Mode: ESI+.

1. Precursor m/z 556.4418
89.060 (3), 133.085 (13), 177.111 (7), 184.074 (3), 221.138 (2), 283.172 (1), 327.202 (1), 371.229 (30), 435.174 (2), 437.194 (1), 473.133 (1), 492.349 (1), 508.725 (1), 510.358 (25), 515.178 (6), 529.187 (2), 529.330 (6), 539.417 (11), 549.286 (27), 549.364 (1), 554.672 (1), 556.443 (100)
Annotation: Ion formula probably C28H62NO9+. The call may need more than this one scan. Eluted at 102 s.
Annotated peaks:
  556.443 precursor
  539.417 C28H59O9+ (loss of NH3)
  371.229 C16H35O9+ (loss of C12H27N)
  327.202 C14H31O8+
  221.138 C10H21O5+
  177.111 C8H17O4+
  133.085 C6H13O3+
  89.060 C4H9O2+
Chance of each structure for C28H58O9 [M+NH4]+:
  Octaethylene glycol monododecyl ether, CCCCCCCCCCCCOCCOCCOCCOCCOCCOCCOCCOCCO, p=0.39
  other, p=0.61

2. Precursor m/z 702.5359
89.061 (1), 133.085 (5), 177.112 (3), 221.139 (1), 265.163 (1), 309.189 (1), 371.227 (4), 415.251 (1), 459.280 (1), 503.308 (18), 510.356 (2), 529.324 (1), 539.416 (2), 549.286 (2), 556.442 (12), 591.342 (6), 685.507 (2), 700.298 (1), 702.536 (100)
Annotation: Ion formula probably C35H76NO12+. Eluted at 102 s.
Annotated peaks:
  702.536 precursor
  685.507 C35H73O12+ (loss of NH3)
  539.416 C28H59O9+ (loss of C7H17NO3)
  503.308 C22H47O12+ (loss of C13H29N)
  459.280 C20H43O11+
  371.227 C16H35O9+
  221.139 C10H21O5+
  177.112 C8H17O4+
  133.085 C6H13O3+
  89.061 C4H9O2+
Chance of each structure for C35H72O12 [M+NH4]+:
  CCCCCCCCCCCCCOCCOCCOCCOCCOCCOCCOCCOCCOCCOCCOCCO, p=0.39
  other, p=0.61

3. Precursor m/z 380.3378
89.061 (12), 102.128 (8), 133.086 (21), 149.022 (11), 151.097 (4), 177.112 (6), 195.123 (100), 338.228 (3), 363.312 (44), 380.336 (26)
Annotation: Likely 3,6,9,12-Tetraoxatetracosan-1-ol, CCCCCCCCCCCCOCCOCCOCCOCCO or a close isomer (C20H42O5, [M+NH4]+). Likely class: Organooxygen compounds. Eluted at 103 s.
Annotated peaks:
  380.336 precursor
  363.312 C20H43O5+ (loss of NH3)
  195.123 C8H19O5+ (loss of C12H27N)
Chance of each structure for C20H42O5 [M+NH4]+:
  3,6,9,12-Tetraoxatetracosan-1-ol, CCCCCCCCCCCCOCCOCCOCCOCCO, p=0.79
  2-[2-[2-[2-(3-methylundecoxy)ethoxy]ethoxy]ethoxy]ethanol, CCCCCCCCC(C)CCOCCOCCOCCOCCO, p=0.04
  other, p=0.17

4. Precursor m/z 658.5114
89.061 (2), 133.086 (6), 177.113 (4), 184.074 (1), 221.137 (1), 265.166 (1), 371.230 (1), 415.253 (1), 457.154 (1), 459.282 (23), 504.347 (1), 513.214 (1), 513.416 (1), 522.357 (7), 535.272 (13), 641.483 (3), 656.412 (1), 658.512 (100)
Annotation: Ion formula probably C33H72NO11+. This scan alone may not settle the call. Eluted at 104 s.
Annotated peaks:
  658.512 precursor
  641.483 C33H69O11+ (loss of NH3)
  513.416 C30H57O6+ (loss of C3H15NO5)
  459.282 C20H43O11+ (loss of C13H29N)
  415.253 C18H39O10+
  221.137 C10H21O5+
  177.113 C8H17O4+
  133.086 C6H13O3+
Chance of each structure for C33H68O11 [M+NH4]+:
  CCCCCCCCCCCC(C)OCCOCCOCCOCCOCCOCCOCCOCCOCCOCCO, p=0.18
  C13-Alcohol-10-ethoxylate, CCCCCCCCCCCCCOCCOCCOCCOCCOCCOCCOCCOCCOCCOCCO, p=0.07
  other, p=0.75

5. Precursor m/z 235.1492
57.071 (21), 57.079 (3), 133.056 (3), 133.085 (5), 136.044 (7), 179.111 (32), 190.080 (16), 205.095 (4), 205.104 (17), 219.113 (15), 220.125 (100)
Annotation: Ion formula probably C18H19+. Possibly formed in the source. Eluted at 108 s.
Annotated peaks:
  220.125 C17H16+•
  57.071 C4H9+ (loss of C14H10)

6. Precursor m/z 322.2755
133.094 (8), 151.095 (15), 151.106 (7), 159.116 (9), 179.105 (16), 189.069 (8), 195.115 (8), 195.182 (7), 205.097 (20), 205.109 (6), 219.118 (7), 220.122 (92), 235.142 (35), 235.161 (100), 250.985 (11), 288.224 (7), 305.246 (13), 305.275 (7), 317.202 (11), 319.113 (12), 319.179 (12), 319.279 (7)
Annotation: Ion formula probably C20H36NO2+. Some main peaks are unassigned, so the spectrum may be mixed. Eluted at 108 s.

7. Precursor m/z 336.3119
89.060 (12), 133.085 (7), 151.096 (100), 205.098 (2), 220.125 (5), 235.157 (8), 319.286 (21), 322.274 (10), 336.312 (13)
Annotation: [M+NH4]+ of C18H38O4; a weak lead is Triethylene Glycol Monododecyl Ether, CCCCCCCCCCCCOCCOCCOCCO or something close to it. Likely class: Organooxygen compounds. This scan alone may not settle the call. Eluted at 108 s.
Annotated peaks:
  336.312 precursor
  319.286 C18H39O4+ (loss of NH3)
  151.096 C6H15O4+ (loss of C12H27N)
Chance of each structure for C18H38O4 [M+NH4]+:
  Triethylene Glycol Monododecyl Ether, CCCCCCCCCCCCOCCOCCOCCO, p=0.66
  2-[2-[2-(10-methylundecoxy)ethoxy]ethoxy]ethanol, CC(C)CCCCCCCCCOCCOCCOCCO, p=0.05
  2-[2-[2-(3-methylundecoxy)ethoxy]ethoxy]ethanol, CCCCCCCCC(C)CCOCCOCCOCCO, p=0.04
  2-[2-[2-(9-methylundecoxy)ethoxy]ethoxy]ethanol, CCC(C)CCCCCCCCOCCOCCOCCO, p=0.04
  2-[2-[2-(5-methylundecoxy)ethoxy]ethoxy]ethanol, CCCCCCC(C)CCCCOCCOCCOCCO, p=0.03
  other, p=0.18

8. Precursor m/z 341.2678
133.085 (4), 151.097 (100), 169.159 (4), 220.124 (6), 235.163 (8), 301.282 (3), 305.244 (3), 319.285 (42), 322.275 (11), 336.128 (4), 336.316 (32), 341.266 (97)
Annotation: [M+Na]+ of C18H38O4; a weak lead is Triethylene Glycol Monododecyl Ether, CCCCCCCCCCCCOCCOCCOCCO or something close to it. This ion alone may not settle the call. Eluted at 109 s.
Annotated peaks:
  341.266 precursor
  151.097 C6H15O4+ (loss of C12H23Na)

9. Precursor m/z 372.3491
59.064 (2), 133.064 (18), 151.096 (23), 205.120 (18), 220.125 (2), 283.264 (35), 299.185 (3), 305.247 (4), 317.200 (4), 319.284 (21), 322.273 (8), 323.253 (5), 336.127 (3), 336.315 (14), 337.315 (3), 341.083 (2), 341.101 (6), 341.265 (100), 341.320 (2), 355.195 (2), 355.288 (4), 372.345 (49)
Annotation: Ion formula probably C22H46NO3+. This scan alone may not settle the call. Some main peaks are unassigned, so the spectrum may be mixed. Eluted at 109 s.

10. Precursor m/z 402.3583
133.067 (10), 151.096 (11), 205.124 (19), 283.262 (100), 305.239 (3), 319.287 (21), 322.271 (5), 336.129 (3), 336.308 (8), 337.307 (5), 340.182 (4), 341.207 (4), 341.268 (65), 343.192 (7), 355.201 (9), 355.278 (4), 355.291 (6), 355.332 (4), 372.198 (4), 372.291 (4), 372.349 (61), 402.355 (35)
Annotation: Ion formula probably C23H48NO4+. Eluted at 109 s.
Annotated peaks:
  402.355 precursor
  372.349 C22H46NO3+ (loss of CH2O)
  319.287 C21H37NO+•
  283.262 C18H35O2+ (loss of C5H13NO2)
  151.096 C6H15O4+

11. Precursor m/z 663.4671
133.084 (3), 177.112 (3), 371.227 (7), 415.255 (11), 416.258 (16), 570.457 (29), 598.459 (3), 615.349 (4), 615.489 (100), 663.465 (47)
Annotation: Ion formula probably C33H68NaO11+. This ion alone may not settle the call. Some main peaks are unassigned, so the spectrum may be mixed. Eluted at 110 s.

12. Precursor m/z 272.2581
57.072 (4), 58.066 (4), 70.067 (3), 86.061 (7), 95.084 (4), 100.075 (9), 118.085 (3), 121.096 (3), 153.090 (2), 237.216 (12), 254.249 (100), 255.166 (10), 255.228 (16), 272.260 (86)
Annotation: Likely formula C16H33NO2 ([M+H]+, ion C16H34NO2+). This scan alone may not settle the call. Eluted at 111 s.
Annotated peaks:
  272.260 precursor
  254.249 C16H32NO+ (loss of H2O)
  100.075 C5H10NO+ (loss of C11H24O)
  95.084 C7H11+ (loss of C9H23NO2)

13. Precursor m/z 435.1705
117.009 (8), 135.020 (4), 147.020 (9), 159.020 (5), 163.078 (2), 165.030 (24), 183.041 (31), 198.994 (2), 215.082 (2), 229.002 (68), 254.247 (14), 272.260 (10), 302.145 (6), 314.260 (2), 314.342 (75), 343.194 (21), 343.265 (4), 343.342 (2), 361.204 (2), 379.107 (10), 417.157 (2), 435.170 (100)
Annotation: Likely formula C19H32O7P2 ([M+H]+, ion C19H33O7P2+). This scan alone may not settle the call. Eluted at 111 s.
Annotated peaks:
  435.170 precursor
  379.107 C15H25O7P2+ (loss of C4H8)
  229.002 C5H11O6P2+
  165.030 C5H10O4P+
  159.020 C6H8O3P+
  147.020 C5H8O3P+
  135.020 C4H8O3P+
Chance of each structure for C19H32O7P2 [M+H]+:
  CC(C)(C)c1ccc(OP2OCC(CO)(COP(O)O)CO2)c(C(C)(C)C)c1 (in silico), p=0.13
  other, p=0.87

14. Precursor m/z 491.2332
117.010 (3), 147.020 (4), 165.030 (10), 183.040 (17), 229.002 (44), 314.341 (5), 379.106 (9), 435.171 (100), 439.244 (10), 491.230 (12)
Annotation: Ion formula probably C23H41O7P2+. Likely class: Benzene and substituted derivatives. Eluted at 111 s.
Annotated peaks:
  491.230 precursor
  435.171 C19H33O7P2+ (loss of C4H8)
  379.106 C15H25O7P2+ (loss of C8H16)
  229.002 C5H11O6P2+
  165.030 C5H10O4P+

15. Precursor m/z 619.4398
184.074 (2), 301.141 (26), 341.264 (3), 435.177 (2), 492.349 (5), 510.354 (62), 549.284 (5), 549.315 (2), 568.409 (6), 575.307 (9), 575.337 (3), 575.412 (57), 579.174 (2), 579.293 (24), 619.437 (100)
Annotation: Ion formula probably C31H64NaO10+. This ion alone may not settle the call. Eluted at 112 s.

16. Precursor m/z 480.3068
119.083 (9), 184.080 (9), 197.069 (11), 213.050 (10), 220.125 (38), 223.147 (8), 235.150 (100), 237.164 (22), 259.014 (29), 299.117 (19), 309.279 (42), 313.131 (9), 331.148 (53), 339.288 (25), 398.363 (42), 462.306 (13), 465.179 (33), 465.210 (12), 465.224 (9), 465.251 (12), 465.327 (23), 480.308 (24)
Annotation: Ion formula probably C23H47NO7P+. This scan alone may not settle the call. Eluted at 113 s.

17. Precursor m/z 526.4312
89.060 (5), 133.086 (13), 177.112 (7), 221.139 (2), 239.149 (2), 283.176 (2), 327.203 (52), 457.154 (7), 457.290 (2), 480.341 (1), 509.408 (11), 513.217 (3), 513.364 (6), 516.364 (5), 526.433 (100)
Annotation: Likely formula C27H56O8 ([M+NH4]+, ion C27H60NO8+). Likely class: Organooxygen compounds. Eluted at 114 s.
Annotated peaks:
  526.433 precursor
  327.203 C14H31O8+ (loss of C13H29N)
  283.176 C12H27O7+

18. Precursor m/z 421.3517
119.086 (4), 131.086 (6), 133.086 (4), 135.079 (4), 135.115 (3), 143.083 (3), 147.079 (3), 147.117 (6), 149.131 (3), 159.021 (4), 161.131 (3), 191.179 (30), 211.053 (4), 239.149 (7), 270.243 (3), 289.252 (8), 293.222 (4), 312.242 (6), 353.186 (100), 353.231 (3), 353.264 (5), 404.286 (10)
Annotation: Fragments with one fitting formula: 147.117 C11H15+, 131.086 C10H11+. No formula scored well. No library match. Eluted at 123 s.

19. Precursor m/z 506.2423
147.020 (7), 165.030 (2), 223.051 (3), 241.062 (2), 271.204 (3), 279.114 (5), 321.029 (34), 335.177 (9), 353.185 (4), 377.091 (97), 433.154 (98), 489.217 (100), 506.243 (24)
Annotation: Likely formula C23H38O7P2 ([M+NH4]+, ion C23H42NO7P2+). Eluted at 124 s.
Annotated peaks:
  506.243 precursor
  489.217 C23H39O7P2+ (loss of NH3)
  433.154 C19H31O7P2+ (loss of C4H11N)
  377.091 C15H23O7P2+ (loss of C8H19N)
  335.177 C19H28O3P+ (loss of C4H14NO4P)
  321.029 C11H15O7P2+ (loss of C12H27N)
  279.114 C15H20O3P+
  147.020 C5H8O3P+
Chance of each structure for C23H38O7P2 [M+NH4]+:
  CC(C)(C)c1cc(C(C)(C)C)c(OP2OCC3(CO2)COP(=O)(O)OC3)c(C(C)(C)C)c1 (in silico), p=0.18
  other, p=0.82

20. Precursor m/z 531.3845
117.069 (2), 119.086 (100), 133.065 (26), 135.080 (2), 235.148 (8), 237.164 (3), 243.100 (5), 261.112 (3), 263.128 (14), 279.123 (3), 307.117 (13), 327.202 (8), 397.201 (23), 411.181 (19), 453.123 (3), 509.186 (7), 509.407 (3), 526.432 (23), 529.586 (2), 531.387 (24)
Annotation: Ion formula probably C27H56NaO8+. This ion alone may not settle the call. Eluted at 124 s.
Annotated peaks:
  531.387 precursor
  327.202 C14H31O8+
  133.065 C9H9O+
  119.086 C9H11+

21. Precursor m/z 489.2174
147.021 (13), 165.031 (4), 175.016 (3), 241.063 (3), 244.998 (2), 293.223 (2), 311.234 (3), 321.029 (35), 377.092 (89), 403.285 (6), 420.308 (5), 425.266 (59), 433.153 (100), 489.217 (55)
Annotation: Ion formula probably C23H39O7P2+. This ion alone may not settle the call. Eluted at 126 s.
Annotated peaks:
  489.217 precursor
  433.153 C19H31O7P2+ (loss of C4H8)
  377.092 C15H23O7P2+ (loss of C8H16)
  321.029 C11H15O7P2+ (loss of C12H24)
  165.031 C5H10O4P+
  147.021 C5H8O3P+

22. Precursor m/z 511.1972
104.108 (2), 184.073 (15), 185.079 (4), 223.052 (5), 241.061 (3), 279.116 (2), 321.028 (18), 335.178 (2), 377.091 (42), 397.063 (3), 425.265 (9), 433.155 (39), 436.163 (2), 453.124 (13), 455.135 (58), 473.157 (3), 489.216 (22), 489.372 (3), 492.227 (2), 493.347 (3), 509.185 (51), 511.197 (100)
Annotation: Ion formula probably C23H38NaO7P2+. This ion alone may not settle the call. Eluted at 127 s.
Annotated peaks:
  511.197 precursor
  455.135 C19H30NaO7P2+ (loss of C4H8)
  433.155 C19H31O7P2+ (loss of C4H7Na)
  335.178 C19H28O3P+ (loss of C4H10NaO4P)
  321.028 C11H15O7P2+ (loss of C12H23Na)
  184.073 C9H12O4+•

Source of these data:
Run type: pooled QC
Study: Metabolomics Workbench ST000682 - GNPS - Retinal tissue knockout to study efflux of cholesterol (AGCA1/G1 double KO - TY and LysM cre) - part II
